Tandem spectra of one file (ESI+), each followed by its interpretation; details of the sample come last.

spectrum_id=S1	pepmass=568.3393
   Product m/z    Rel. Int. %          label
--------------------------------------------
       184.076            100    C12H10NO+
       104.113             18
       507.243             16
       185.070              5
       125.006              4
       508.246              4
       146.983              4     C4H4O4P+
A weak lead: LPC 22:6, C30H50NO7P, [M+H]+. This scan alone may not settle the call. Confidence 0.69. Eluted at 5.8 min.

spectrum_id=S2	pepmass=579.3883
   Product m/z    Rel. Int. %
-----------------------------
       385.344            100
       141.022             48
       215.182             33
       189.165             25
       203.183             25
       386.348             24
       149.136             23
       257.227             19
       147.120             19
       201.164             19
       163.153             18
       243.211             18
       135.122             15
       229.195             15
Composition C33H55O8+; not identified further. This scan alone may not settle the call. Some main peaks are unassigned, so the spectrum may be mixed. Eluted at 5.7 min.

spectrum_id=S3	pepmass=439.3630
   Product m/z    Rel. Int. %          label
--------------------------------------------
       439.365            100    precursor
       158.097             67     C11H12N+
       175.122             59    C11H15N2+
       380.317             29 C23H42NO3+ (CH5N3 lost)
       116.077             22
       422.340             16 C24H44N3O3+ (NH3 lost)
       112.093              9
       109.106              9
       130.099              9
       115.086              8    C5H11N2O+
       379.323              7
        95.093              6
       381.301              6
       135.120              6
A weak lead: FA 18:1 amide of arginine, C24H46N4O3, [M+H]+. Confidence 0.62. Eluted at 5.7 min.

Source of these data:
Source given for the study: animalia
Instrument: maXis
Preparation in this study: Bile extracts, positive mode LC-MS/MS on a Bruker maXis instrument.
Method: positive mode LC-MS/MS, maXis
Material: bile
Project: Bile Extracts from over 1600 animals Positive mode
